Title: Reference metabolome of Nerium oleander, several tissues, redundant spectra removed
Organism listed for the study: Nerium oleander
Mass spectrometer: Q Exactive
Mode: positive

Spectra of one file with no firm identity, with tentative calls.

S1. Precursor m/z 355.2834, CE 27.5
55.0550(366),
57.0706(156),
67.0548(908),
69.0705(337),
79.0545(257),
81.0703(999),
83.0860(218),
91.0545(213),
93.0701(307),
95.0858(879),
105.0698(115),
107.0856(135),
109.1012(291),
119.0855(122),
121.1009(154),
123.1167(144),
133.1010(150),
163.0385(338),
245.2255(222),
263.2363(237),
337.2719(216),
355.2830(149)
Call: Ion C21H39O4+, likely [M+H]+ of C21H38O4; structure open. Estimated probability 0.94.
Fragment ions: 55.0550 C4H7+; 57.0706 C4H9+; 67.0548 C5H7+; 69.0705 C5H9+; 79.0545 C6H7+; 81.0703 C6H9+; 83.0860 C6H11+; 91.0545 C7H7+; 93.0701 C7H9+; 95.0858 C7H11+; 105.0698 C8H9+; 107.0856 C8H11+; 109.1012 C8H13+; 119.0855 C9H11+; 121.1009 C9H13+; 123.1167 C9H15+; 133.1010 C10H13+; 245.2255 C18H29+; 263.2363 C18H31O+ (loss of C3H8O3); 355.2830 C21H39O4+ (precursor)

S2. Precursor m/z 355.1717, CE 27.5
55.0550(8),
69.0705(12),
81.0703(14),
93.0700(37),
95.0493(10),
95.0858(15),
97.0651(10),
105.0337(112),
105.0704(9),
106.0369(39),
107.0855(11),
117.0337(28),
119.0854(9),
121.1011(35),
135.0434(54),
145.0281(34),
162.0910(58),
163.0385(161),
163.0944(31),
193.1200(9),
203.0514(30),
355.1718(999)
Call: Small ions: 121.1011 C9H13+, 119.0854 C9H11+, 107.0855 C8H11+, 97.0651 C6H9O+, 95.0858 C7H11+, 95.0493 C6H7O+, 93.0700 C7H9+, 81.0703 C6H9+.

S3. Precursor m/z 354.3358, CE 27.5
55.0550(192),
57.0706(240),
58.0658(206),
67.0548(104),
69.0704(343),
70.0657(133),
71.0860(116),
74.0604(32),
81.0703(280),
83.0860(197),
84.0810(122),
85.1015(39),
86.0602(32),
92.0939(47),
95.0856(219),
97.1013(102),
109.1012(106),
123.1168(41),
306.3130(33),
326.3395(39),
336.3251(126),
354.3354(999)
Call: Ion C22H44NO2+, likely [M+H]+ of C22H43NO2; structure open. Estimated probability 0.75.
Fragment ions: 55.0550 C4H7+; 57.0706 C4H9+; 58.0658 C3H8N+; 67.0548 C5H7+; 69.0704 C5H9+; 70.0657 C4H8N+; 71.0860 C5H11+; 74.0604 C3H8NO+; 81.0703 C6H9+; 83.0860 C6H11+; 84.0810 C5H10N+; 85.1015 C6H13+; 86.0602 C4H8NO+; 95.0856 C7H11+; 97.1013 C7H13+; 109.1012 C8H13+; 123.1168 C9H15+; 336.3251 C22H42NO+ (loss of H2O); 354.3354 C22H44NO2+ (precursor)

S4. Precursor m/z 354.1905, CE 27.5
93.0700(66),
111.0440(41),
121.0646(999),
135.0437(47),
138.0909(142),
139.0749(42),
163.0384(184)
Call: Ion C18H28NO6+, likely [M+H]+ of C18H27NO6; structure open. Estimated probability 0.79.
Fragment ions: 93.0700 C7H9+; 111.0440 C6H7O2+; 121.0646 C8H9O+; 135.0437 C8H7O2+; 138.0909 C8H12NO+; 139.0749 C8H11O2+; 163.0384 C9H7O3+

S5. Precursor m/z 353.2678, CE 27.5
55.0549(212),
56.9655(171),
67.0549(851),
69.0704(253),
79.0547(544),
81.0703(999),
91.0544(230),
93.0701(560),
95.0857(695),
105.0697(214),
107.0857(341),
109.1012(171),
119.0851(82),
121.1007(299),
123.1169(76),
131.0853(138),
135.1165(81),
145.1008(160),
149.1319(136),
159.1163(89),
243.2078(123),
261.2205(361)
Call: A weak lead: MG 18:3, C21H36O4, [M+H]+. Estimated probability 0.56.
Fragment ions: 55.0549 C4H7+; 67.0549 C5H7+; 69.0704 C5H9+; 79.0547 C6H7+; 81.0703 C6H9+; 91.0544 C7H7+; 93.0701 C7H9+; 95.0857 C7H11+; 105.0697 C8H9+; 107.0857 C8H11+; 109.1012 C8H13+; 119.0851 C9H11+; 121.1007 C9H13+; 123.1169 C9H15+; 131.0853 C10H11+; 135.1165 C10H15+; 145.1008 C11H13+; 149.1319 C11H17+; 159.1163 C12H15+; 261.2205 C18H29O+ (loss of C3H8O3)

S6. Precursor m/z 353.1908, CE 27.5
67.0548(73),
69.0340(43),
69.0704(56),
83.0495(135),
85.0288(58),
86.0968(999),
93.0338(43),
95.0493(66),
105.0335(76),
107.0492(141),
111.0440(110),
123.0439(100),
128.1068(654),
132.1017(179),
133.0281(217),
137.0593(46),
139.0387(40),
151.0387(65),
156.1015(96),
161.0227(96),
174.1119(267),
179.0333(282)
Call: Ion formula probably C14H29N2O8+. Estimated probability 0.59.
Fragment ions: 67.0548 C5H7+; 69.0340 C4H5O+; 69.0704 C5H9+; 83.0495 C5H7O+; 85.0288 C4H5O2+; 86.0968 C5H12N+; 93.0338 C6H5O+; 95.0493 C6H7O+; 105.0335 C7H5O+; 107.0492 C7H7O+; 111.0440 C6H7O2+; 123.0439 C7H7O2+; 128.1068 C7H14NO+; 132.1017 C6H14NO2+; 133.0281 C8H5O2+; 137.0593 C8H9O2+; 139.0387 C7H7O3+; 151.0387 C8H7O3+; 156.1015 C8H14NO2+; 161.0227 C9H5O3+; 174.1119 C8H16NO3+; 179.0333 C9H7O4+

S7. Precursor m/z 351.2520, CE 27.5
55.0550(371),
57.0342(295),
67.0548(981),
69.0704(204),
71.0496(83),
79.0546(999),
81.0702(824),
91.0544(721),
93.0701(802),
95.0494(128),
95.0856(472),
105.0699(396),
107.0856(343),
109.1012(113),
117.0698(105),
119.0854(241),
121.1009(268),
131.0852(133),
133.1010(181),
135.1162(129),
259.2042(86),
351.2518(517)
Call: Ion C21H35O4+, likely [M+H]+ of C21H34O4; structure open. Class: Fatty Acyls. Estimated probability 0.83.
Fragment ions: 55.0550 C4H7+; 57.0342 C3H5O+; 67.0548 C5H7+; 69.0704 C5H9+; 71.0496 C4H7O+; 79.0546 C6H7+; 81.0702 C6H9+; 91.0544 C7H7+; 93.0701 C7H9+; 95.0494 C6H7O+; 95.0856 C7H11+; 105.0699 C8H9+; 107.0856 C8H11+; 109.1012 C8H13+; 117.0698 C9H9+; 119.0854 C9H11+; 121.1009 C9H13+; 131.0852 C10H11+; 133.1010 C10H13+; 135.1162 C10H15+; 351.2518 C21H35O4+ (precursor)

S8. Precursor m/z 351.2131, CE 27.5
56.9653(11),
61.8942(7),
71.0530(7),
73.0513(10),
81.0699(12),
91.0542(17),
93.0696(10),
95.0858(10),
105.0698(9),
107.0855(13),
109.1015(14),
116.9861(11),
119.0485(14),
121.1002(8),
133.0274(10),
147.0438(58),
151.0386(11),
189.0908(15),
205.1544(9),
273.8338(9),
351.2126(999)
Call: Small ions: 109.1015 C8H13+, 107.0855 C8H11+, 105.0698 C8H9+, 95.0858 C7H11+, 93.0696 C7H9+, 91.0542 C7H7+, 81.0699 C6H9+.

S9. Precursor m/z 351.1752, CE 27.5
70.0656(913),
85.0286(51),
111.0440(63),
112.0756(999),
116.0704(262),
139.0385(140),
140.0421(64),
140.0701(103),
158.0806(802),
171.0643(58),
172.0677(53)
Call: Ion formula probably C14H27N2O8+. This spectrum alone may not be enough to confirm it. Estimated probability 0.55.
Fragment ions: 70.0656 C4H8N+; 85.0286 C4H5O2+; 111.0440 C6H7O2+; 112.0756 C6H10NO+; 116.0704 C5H10NO2+; 139.0385 C7H7O3+; 140.0701 C7H10NO2+; 158.0806 C7H12NO3+; 171.0643 C8H11O4+

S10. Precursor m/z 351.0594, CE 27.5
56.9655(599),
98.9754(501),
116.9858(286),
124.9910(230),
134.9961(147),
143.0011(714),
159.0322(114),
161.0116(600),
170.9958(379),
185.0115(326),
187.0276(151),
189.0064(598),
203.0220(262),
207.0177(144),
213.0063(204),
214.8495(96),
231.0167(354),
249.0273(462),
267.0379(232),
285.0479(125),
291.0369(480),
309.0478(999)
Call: Likely metal adduct ion. Estimated probability 0.60.

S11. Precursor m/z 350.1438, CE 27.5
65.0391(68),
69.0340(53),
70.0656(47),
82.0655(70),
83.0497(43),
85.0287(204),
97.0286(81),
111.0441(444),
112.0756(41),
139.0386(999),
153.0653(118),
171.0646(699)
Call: [M+NH4]+ of C14H20O9; a weak lead is COc1ccc(O)c(OC2OC(CO)C(O)C(O)C2O)c1OC or something close to it. Class: Organooxygen compounds. Estimated probability 0.50.
Structure candidates for C14H20O9 [M+NH4]+, most likely first: Koaburaside, COc1cc(OC2OC(CO)C(O)C(O)C2O)cc(OC)c1O: 0.23; Leonuriside A, COc1cc(O)cc(OC)c1OC1OC(CO)C(O)C(O)C1O: 0.10; COc1ccc(O)c(OC2OC(CO)C(O)C(O)C2O)c1OC: 0.05; none of these: 0.62
Fragment ions: 65.0391 C5H5+; 69.0340 C4H5O+; 83.0497 C5H7O+; 85.0287 C4H5O2+; 97.0286 C5H5O2+; 111.0441 C6H7O2+; 139.0386 C7H7O3+; 171.0646 C8H11O4+

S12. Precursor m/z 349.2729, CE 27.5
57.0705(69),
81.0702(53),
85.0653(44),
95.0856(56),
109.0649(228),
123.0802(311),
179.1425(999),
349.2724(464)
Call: [M+H]+ of C22H36O3; a weak lead is 12,15-Epoxy-13,14-dimethyleicosa-10,12,14-trienoic acid, CCCCCc1oc(C=CCCCCCCCCC(=O)O)c(C)c1C or something close to it. Class: Fatty Acyls. Estimated probability 0.55.
Structure candidates for C22H36O3 [M+H]+, most likely first: 12,15-Epoxy-13,14-dimethyleicosa-10,12,14-trienoic acid, CCCCCc1oc(C=CCCCCCCCCC(=O)O)c(C)c1C: 0.55; none of these: 0.45
Fragment ions: 57.0705 C4H9+; 81.0702 C6H9+; 85.0653 C5H9O+; 95.0856 C7H11+; 109.0649 C7H9O+; 123.0802 C8H11O+; 179.1425 C12H19O+; 349.2724 C22H37O3+ (precursor)

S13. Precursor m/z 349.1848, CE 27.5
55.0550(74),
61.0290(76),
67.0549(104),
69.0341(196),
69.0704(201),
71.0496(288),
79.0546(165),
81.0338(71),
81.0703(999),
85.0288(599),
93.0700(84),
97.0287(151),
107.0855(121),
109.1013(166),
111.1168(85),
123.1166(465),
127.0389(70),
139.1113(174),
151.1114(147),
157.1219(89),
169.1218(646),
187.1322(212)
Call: Ion C16H29O8+, likely [M+H]+ of C16H28O8; structure open. Estimated probability 0.76.
Fragment ions: 55.0550 C4H7+; 61.0290 C2H5O2+; 67.0549 C5H7+; 69.0341 C4H5O+; 69.0704 C5H9+; 71.0496 C4H7O+; 79.0546 C6H7+; 81.0338 C5H5O+; 81.0703 C6H9+; 85.0288 C4H5O2+; 93.0700 C7H9+; 97.0287 C5H5O2+; 107.0855 C8H11+; 109.1013 C8H13+; 111.1168 C8H15+; 123.1166 C9H15+; 127.0389 C6H7O3+; 139.1113 C9H15O+; 151.1114 C10H15O+; 157.1219 C9H17O2+; 169.1218 C10H17O2+; 187.1322 C10H19O3+

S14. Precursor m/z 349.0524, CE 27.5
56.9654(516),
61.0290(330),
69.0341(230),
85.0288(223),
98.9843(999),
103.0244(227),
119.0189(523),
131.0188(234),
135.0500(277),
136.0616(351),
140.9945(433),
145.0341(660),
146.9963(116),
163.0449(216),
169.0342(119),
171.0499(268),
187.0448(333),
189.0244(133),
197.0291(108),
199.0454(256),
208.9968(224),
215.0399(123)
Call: Ion C9H18O12P+, likely [M+H]+ of C9H17O12P; structure open.

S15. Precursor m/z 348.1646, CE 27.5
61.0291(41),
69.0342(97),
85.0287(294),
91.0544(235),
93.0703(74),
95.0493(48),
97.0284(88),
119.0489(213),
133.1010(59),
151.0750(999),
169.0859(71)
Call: [M+NH4]+ of C15H22O8; probably COc1cc(CCO)ccc1OC1OC(CO)C(O)C(O)C1O or a near isomer. Class: Organooxygen compounds. Estimated probability 0.76.
Structure candidates for C15H22O8 [M+NH4]+, most likely first: COc1cc(CCO)ccc1OC1OC(CO)C(O)C(O)C1O: 0.11; COc1cc(CCOC2OC(CO)C(O)C(O)C2O)ccc1O: 0.08; COc1ccc(CCO)cc1OC1OC(CO)C(O)C(O)C1O (in silico): 0.03; none of these: 0.78
Fragment ions: 61.0291 C2H5O2+; 69.0342 C4H5O+; 85.0287 C4H5O2+; 91.0544 C7H7+; 93.0703 C7H9+; 95.0493 C6H7O+; 97.0284 C5H5O2+; 119.0489 C8H7O+; 133.1010 C10H13+; 151.0750 C9H11O2+; 169.0859 C9H13O3+
